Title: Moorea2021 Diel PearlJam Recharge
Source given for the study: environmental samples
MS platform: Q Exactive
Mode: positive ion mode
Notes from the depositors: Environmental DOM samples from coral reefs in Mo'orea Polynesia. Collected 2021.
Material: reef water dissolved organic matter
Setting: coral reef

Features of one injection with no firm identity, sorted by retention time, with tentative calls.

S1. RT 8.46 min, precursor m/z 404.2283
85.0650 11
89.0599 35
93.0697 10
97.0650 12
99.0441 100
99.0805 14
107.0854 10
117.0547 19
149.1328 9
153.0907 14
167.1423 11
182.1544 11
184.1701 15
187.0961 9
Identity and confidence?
Best ion formula, uncertain: C19H34NO8+. Another ion of the same compound would help confirm this. (p = 0.68).
Peak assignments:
- m/z 85.0650 C5H9O+
- m/z 89.0599 C4H9O2+
- m/z 93.0697 C7H9+
- m/z 97.0650 C6H9O+
- m/z 99.0441 C5H7O2+
- m/z 99.0805 C6H11O+
- m/z 107.0854 C8H11+
- m/z 117.0547 C5H9O3+
- m/z 149.1328 C11H17+
- m/z 153.0907 C9H13O2+
- m/z 167.1423 C11H19O+
- m/z 182.1544 C11H20NO+
- m/z 184.1701 C11H22NO+
- m/z 187.0961 C9H15O4+

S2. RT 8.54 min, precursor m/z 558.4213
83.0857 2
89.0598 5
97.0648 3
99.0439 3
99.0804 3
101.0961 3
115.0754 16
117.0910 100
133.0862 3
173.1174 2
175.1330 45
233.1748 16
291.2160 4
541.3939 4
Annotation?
[M+NH4]+ of C27H56O10; best candidate, uncertain: PPG (9), CC(O)COC(C)COC(C)COC(C)COC(C)COC(C)COC(C)COC(C)COC(C)CO. (p = 0.66).
Possible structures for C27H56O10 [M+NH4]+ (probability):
- PPG (9), CC(O)COC(C)COC(C)COC(C)COC(C)COC(C)COC(C)COC(C)COC(C)CO, p=66%
- other, p=34%
Peak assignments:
- m/z 89.0598 C4H9O2+
- m/z 115.0754 C6H11O2+
- m/z 117.0910 C6H13O2+
- m/z 175.1330 C9H19O3+
- m/z 233.1748 C12H25O4+
- m/z 291.2160 C15H31O5+

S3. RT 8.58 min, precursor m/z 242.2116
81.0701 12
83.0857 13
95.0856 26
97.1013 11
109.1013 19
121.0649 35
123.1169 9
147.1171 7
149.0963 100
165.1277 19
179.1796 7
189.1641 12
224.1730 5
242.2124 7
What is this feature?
Ion formula C14H28NO2+; adduct and structure open. (p = 0.91).
Peak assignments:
- m/z 81.0701 C6H9+
- m/z 83.0857 C6H11+
- m/z 95.0856 C7H11+
- m/z 97.1013 C7H13+
- m/z 109.1013 C8H13+
- m/z 121.0649 C8H9O+
- m/z 123.1169 C9H15+
- m/z 147.1171 C11H15+
- m/z 165.1277 C11H17O+
- m/z 179.1796 C13H23+
- m/z 189.1641 C14H21+
- m/z 242.2124 C14H28NO2+ precursor

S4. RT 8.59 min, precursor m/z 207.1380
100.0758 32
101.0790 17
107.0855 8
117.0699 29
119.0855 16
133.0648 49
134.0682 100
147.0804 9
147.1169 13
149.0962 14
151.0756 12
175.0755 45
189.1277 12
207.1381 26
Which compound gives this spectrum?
C13H19O2+; most likely C13H18O2 as [M+H]+. No structure assigned.

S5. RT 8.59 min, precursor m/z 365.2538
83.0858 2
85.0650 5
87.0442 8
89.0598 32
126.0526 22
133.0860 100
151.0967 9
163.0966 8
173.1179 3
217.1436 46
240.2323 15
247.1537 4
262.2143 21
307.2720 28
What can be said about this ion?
C18H37O7+; most likely C18H36O7 as [M+H]+. No structure assigned. (p = 0.74).
Peak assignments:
- m/z 85.0650 C5H9O+
- m/z 87.0442 C4H7O2+
- m/z 89.0598 C4H9O2+
- m/z 133.0860 C6H13O3+
- m/z 151.0967 C6H15O4+
- m/z 163.0966 C7H15O4+
- m/z 217.1436 C11H21O4+
- m/z 247.1537 C12H23O5+

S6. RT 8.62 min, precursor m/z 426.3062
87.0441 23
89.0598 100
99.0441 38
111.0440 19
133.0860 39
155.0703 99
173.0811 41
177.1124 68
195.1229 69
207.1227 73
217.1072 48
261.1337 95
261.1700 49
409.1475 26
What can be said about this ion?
C20H44NO8+; most likely C20H40O8 as [M+NH4]+. No structure assigned. (p = 0.84).
Peak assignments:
- m/z 87.0441 C4H7O2+
- m/z 89.0598 C4H9O2+
- m/z 99.0441 C5H7O2+
- m/z 111.0440 C6H7O2+
- m/z 133.0860 C6H13O3+
- m/z 155.0703 C8H11O3+
- m/z 173.0811 C8H13O4+
- m/z 177.1124 C8H17O4+
- m/z 195.1229 C8H19O5+
- m/z 207.1227 C9H19O5+
- m/z 217.1072 C10H17O5+

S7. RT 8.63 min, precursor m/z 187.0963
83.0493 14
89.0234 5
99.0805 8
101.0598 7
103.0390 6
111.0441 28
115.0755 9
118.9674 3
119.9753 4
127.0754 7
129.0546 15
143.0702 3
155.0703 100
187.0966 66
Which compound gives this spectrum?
C9H15O4+; most likely C9H14O4 as [M+H]+. No structure assigned. (p = 0.75).
Peak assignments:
- m/z 83.0493 C5H7O+
- m/z 89.0234 C3H5O3+
- m/z 99.0805 C6H11O+
- m/z 101.0598 C5H9O2+
- m/z 103.0390 C4H7O3+
- m/z 111.0441 C6H7O2+
- m/z 115.0755 C6H11O2+
- m/z 127.0754 C7H11O2+
- m/z 129.0546 C6H9O3+
- m/z 155.0703 C8H11O3+
- m/z 187.0966 C9H15O4+ precursor

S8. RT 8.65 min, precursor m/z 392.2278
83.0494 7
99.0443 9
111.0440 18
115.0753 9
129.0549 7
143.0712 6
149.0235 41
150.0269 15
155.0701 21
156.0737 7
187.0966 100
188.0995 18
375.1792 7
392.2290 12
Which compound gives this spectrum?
C18H34NO8+; most likely C18H30O8 as [M+NH4]+. No structure assigned. A better scan would help confirm this. (p = 0.87).
Possible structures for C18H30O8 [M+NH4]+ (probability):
- CC(C)(COC(=O)CCCCCC(=O)O)COC(=O)CCCCC(=O)O (in silico), p=12%
- other, p=88%
Peak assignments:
- m/z 83.0494 C5H7O+
- m/z 99.0443 C5H7O2+
- m/z 111.0440 C6H7O2+
- m/z 115.0753 C6H11O2+
- m/z 129.0549 C6H9O3+
- m/z 143.0712 C7H11O3+
- m/z 149.0235 C8H5O3+
- m/z 155.0701 C8H11O3+
- m/z 187.0966 C9H15O4+
- m/z 392.2290 C18H34NO8+ precursor

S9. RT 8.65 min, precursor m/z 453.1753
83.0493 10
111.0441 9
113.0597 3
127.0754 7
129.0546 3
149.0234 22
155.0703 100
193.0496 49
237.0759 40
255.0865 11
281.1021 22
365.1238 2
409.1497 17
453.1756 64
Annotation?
Best ion formula, uncertain: C22H29O10+. (p = 0.81).
Peak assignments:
- m/z 83.0493 C5H7O+
- m/z 111.0441 C6H7O2+
- m/z 127.0754 C7H11O2+
- m/z 149.0234 C8H5O3+
- m/z 155.0703 C8H11O3+
- m/z 193.0496 C10H9O4+
- m/z 237.0759 C12H13O5+
- m/z 255.0865 C12H15O6+
- m/z 281.1021 C14H17O6+
- m/z 409.1497 C20H25O9+
- m/z 453.1756 C22H29O10+ precursor

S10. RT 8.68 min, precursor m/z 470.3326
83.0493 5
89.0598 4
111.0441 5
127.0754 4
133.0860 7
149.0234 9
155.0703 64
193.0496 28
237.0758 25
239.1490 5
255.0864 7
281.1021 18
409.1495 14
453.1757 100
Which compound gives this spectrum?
Small ions: 155.0703 C8H11O3+, 133.0860 C6H13O3+. Formula: undetermined. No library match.

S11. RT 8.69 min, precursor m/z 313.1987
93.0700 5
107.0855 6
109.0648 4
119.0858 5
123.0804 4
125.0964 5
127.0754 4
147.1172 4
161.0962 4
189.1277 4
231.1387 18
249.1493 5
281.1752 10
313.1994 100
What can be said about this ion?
Small ions: 147.1172 C11H15+, 119.0858 C9H11+, 109.0648 C7H9O+, 107.0855 C8H11+, 93.0700 C7H9+. Formula: undetermined. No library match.

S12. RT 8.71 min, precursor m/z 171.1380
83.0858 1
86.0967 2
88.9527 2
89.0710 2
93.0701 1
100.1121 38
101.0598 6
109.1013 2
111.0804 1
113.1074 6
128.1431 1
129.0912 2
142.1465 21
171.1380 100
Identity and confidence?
C10H19O2+; most likely C10H18O2 as [M+H]+. No structure assigned.

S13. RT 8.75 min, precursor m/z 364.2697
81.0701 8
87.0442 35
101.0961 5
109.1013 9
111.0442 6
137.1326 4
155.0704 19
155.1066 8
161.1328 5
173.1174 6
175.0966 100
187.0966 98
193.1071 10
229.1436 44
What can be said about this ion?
C18H38NO6+; most likely C18H34O6 as [M+NH4]+. No structure assigned. (p = 0.79).
Peak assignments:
- m/z 81.0701 C6H9+
- m/z 87.0442 C4H7O2+
- m/z 101.0961 C6H13O+
- m/z 109.1013 C8H13+
- m/z 111.0442 C6H7O2+
- m/z 137.1326 C10H17+
- m/z 155.0704 C8H11O3+
- m/z 155.1066 C9H15O2+
- m/z 161.1328 C12H17+
- m/z 173.1174 C9H17O3+
- m/z 175.0966 C8H15O4+
- m/z 187.0966 C9H15O4+
- m/z 193.1071 C8H17O5+

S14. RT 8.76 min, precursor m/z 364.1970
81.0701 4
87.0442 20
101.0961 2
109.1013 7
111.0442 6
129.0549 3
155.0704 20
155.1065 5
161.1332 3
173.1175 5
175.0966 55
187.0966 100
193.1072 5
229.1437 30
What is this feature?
Best ion formula, uncertain: C16H30NO8+. Another ion of the same compound would help confirm this. (p = 0.70).
Peak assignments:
- m/z 81.0701 C6H9+
- m/z 87.0442 C4H7O2+
- m/z 109.1013 C8H13+
- m/z 111.0442 C6H7O2+
- m/z 155.0704 C8H11O3+
- m/z 155.1065 C9H15O2+
- m/z 173.1175 C9H17O3+
- m/z 175.0966 C8H15O4+
- m/z 187.0966 C9H15O4+
- m/z 193.1072 C8H17O5+
- m/z 229.1437 C12H21O4+

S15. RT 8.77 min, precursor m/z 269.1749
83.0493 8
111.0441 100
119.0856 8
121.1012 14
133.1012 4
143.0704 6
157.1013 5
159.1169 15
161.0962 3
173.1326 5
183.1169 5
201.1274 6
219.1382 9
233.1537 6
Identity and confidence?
C15H25O4+; most likely C15H24O4 as [M+H]+. No structure assigned. (p = 0.75).
Peak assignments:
- m/z 83.0493 C5H7O+
- m/z 111.0441 C6H7O2+
- m/z 119.0856 C9H11+
- m/z 121.1012 C9H13+
- m/z 133.1012 C10H13+
- m/z 143.0704 C7H11O3+
- m/z 157.1013 C12H13+
- m/z 159.1169 C12H15+
- m/z 173.1326 C13H17+
- m/z 183.1169 C14H15+
- m/z 201.1274 C14H17O+
- m/z 219.1382 C14H19O2+
- m/z 233.1537 C15H21O2+

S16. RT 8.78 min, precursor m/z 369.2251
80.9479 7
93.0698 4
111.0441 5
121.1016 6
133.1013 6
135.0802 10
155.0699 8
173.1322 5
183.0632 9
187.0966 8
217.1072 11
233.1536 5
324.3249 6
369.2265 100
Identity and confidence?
Best ion formula, uncertain: C18H34NaO6+. (p = 0.62).
Possible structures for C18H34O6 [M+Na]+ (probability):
- Sorbitan monolaurate, CCCCCCCCCCCC(=O)OCC(O)C1OCC(O)C1O, p=31%
- other, p=69%
Peak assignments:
- m/z 93.0698 C7H9+
- m/z 111.0441 C6H7O2+
- m/z 121.1016 C9H13+
- m/z 133.1013 C10H13+
- m/z 135.0802 C9H11O+
- m/z 155.0699 C8H11O3+
- m/z 173.1322 C13H17+
- m/z 183.0632 C7H12NaO4+
- m/z 187.0966 C9H15O4+
- m/z 217.1072 C10H17O5+
- m/z 233.1536 C15H21O2+
- m/z 369.2265 C18H34NaO6+ precursor

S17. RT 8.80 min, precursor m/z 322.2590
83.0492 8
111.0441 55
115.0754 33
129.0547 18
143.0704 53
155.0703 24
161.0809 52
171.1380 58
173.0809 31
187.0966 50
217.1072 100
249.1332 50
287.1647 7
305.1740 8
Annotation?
C16H36NO5+; most likely C16H32O5 as [M+NH4]+. No structure assigned. A better scan would help confirm this. (p = 0.80).
Possible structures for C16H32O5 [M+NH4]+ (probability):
- 2-[2-(2-ethoxyethoxy)ethoxy]ethyl octanoate, CCCCCCCC(=O)OCCOCCOCCOCC, p=22%
- other, p=78%
Peak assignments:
- m/z 83.0492 C5H7O+
- m/z 111.0441 C6H7O2+
- m/z 115.0754 C6H11O2+
- m/z 129.0547 C6H9O3+
- m/z 143.0704 C7H11O3+
- m/z 155.0703 C8H11O3+
- m/z 161.0809 C7H13O4+
- m/z 171.1380 C10H19O2+
- m/z 173.0809 C8H13O4+

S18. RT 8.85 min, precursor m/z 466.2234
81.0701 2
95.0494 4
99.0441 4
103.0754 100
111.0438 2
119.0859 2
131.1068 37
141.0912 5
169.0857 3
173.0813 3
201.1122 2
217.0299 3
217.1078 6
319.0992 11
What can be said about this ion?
Small ions: 141.0912 C8H13O2+, 131.1068 C7H15O2+, 103.0754 C5H11O2+. Formula: undetermined. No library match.

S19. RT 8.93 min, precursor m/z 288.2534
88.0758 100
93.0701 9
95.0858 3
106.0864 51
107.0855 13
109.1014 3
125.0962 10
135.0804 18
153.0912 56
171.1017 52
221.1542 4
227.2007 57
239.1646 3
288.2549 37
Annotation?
Likely Lauryl diethanolamide, CCCCCCCCCCCC(=O)N(CCO)CCO or a close isomer (C16H33NO3, [M+H]+). (p = 0.78).
Possible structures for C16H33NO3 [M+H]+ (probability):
- Lauryl diethanolamide, CCCCCCCCCCCC(=O)N(CCO)CCO, p=78%
- other, p=22%
Peak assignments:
- m/z 88.0758 C4H10NO+
- m/z 93.0701 C7H9+
- m/z 106.0864 C4H12NO2+
- m/z 107.0855 C8H11+
- m/z 125.0962 C8H13O+
- m/z 135.0804 C9H11O+
- m/z 153.0912 C9H13O2+
- m/z 227.2007 C14H27O2+
- m/z 288.2549 C16H34NO3+ precursor

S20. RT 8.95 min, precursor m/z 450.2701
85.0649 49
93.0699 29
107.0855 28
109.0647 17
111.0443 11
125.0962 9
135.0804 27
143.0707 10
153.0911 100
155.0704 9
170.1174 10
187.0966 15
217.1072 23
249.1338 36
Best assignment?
C21H40NO9+; most likely C21H36O9 as [M+NH4]+. No structure assigned. (p = 0.86).
Peak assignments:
- m/z 85.0649 C5H9O+
- m/z 93.0699 C7H9+
- m/z 107.0855 C8H11+
- m/z 109.0647 C7H9O+
- m/z 111.0443 C6H7O2+
- m/z 125.0962 C8H13O+
- m/z 135.0804 C9H11O+
- m/z 143.0707 C7H11O3+
- m/z 153.0911 C9H13O2+
- m/z 155.0704 C8H11O3+
- m/z 170.1174 C9H16NO2+
- m/z 187.0966 C9H15O4+
- m/z 217.1072 C10H17O5+
- m/z 249.1338 C11H21O6+

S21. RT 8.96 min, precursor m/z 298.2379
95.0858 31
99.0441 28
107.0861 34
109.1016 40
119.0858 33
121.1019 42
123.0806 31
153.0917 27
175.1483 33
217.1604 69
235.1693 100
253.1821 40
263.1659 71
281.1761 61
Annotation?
C17H32NO3+; most likely C17H28O3 as [M+NH4]+. No structure assigned. (p = 0.84).
Peak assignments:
- m/z 95.0858 C7H11+
- m/z 99.0441 C5H7O2+
- m/z 107.0861 C8H11+
- m/z 109.1016 C8H13+
- m/z 119.0858 C9H11+
- m/z 121.1019 C9H13+
- m/z 123.0806 C8H11O+
- m/z 153.0917 C9H13O2+
- m/z 235.1693 C15H23O2+

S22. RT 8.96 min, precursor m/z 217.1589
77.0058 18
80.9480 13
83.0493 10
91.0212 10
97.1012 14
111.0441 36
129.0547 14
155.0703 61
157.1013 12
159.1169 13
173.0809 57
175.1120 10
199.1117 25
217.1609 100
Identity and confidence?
Neutral losses: C3H6 to 175.1120. Small ions: 159.1169 C12H15+, 157.1013 C12H13+, 97.1012 C7H13+, 83.0493 C5H7O+. Formula: undetermined. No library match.

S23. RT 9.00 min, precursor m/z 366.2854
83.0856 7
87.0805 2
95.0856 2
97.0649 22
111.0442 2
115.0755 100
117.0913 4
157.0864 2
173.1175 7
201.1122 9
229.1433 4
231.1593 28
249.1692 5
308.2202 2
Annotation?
C18H40NO6+; most likely C18H36O6 as [M+NH4]+. No structure assigned. (p = 0.85).
Peak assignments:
- m/z 83.0856 C6H11+
- m/z 97.0649 C6H9O+
- m/z 115.0755 C6H11O2+
- m/z 173.1175 C9H17O3+
- m/z 201.1122 C10H17O4+
- m/z 249.1692 C12H25O5+

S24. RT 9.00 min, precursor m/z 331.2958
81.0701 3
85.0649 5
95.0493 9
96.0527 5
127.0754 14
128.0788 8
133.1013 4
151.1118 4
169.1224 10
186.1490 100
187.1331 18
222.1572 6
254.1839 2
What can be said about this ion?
Small ions: 127.0754 C7H11O2+, 95.0493 C6H7O+. Tentative formulas, best first: C18H39N2O3+ (score 0.34, explains 80%). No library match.

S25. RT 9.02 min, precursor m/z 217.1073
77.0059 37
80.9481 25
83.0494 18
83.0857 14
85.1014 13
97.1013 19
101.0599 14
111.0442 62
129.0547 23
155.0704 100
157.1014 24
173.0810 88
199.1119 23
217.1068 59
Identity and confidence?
Best ion formula, uncertain: C10H17O5+. (p = 0.80).
Peak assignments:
- m/z 83.0494 C5H7O+
- m/z 83.0857 C6H11+
- m/z 85.1014 C6H13+
- m/z 97.1013 C7H13+
- m/z 101.0599 C5H9O2+
- m/z 111.0442 C6H7O2+
- m/z 129.0547 C6H9O3+
- m/z 155.0704 C8H11O3+
- m/z 173.0810 C8H13O4+
- m/z 217.1068 C10H17O5+ precursor

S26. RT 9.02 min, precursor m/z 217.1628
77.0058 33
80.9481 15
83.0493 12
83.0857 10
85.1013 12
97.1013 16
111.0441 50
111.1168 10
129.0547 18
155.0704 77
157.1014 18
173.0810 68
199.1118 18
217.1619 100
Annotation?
Best ion formula, uncertain: C12H25OS+. This spectrum alone may not be enough to confirm it.

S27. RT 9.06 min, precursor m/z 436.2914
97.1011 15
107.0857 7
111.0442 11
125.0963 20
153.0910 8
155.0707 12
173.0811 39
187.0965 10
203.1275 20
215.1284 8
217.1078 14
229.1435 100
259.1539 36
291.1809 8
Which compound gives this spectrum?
Best ion formula, uncertain: C21H42NO8+. Another ion of the same compound would help confirm this. (p = 0.75).
Peak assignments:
- m/z 97.1011 C7H13+
- m/z 107.0857 C8H11+
- m/z 111.0442 C6H7O2+
- m/z 125.0963 C8H13O+
- m/z 153.0910 C9H13O2+
- m/z 155.0707 C8H11O3+
- m/z 173.0811 C8H13O4+
- m/z 187.0965 C9H15O4+
- m/z 203.1275 C10H19O4+
- m/z 215.1284 C11H19O4+
- m/z 217.1078 C10H17O5+
- m/z 229.1435 C12H21O4+
- m/z 259.1539 C13H23O5+
- m/z 291.1809 C14H27O6+

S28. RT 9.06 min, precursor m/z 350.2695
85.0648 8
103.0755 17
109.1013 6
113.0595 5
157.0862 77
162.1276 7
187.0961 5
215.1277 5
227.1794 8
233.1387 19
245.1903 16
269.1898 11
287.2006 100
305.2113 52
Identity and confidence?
C21H36NO3+; most likely C21H32O3 as [M+NH4]+. No structure assigned. (p = 0.77).
Peak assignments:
- m/z 85.0648 C5H9O+
- m/z 103.0755 C5H11O2+
- m/z 109.1013 C8H13+
- m/z 113.0595 C6H9O2+
- m/z 157.0862 C8H13O3+
- m/z 162.1276 C11H16N+
- m/z 245.1903 C17H25O+
- m/z 269.1898 C19H25O+
- m/z 287.2006 C19H27O2+
- m/z 305.2113 C19H29O3+

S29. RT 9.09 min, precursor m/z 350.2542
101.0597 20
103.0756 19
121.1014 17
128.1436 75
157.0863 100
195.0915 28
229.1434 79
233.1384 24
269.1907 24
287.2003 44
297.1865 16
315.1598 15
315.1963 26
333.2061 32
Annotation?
Best ion formula, uncertain: C17H36NO6+. A better scan would help confirm this. (p = 0.76).
Peak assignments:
- m/z 101.0597 C5H9O2+
- m/z 103.0756 C5H11O2+
- m/z 121.1014 C9H13+
- m/z 128.1436 C8H18N+
- m/z 157.0863 C8H13O3+
- m/z 233.1384 C11H21O5+
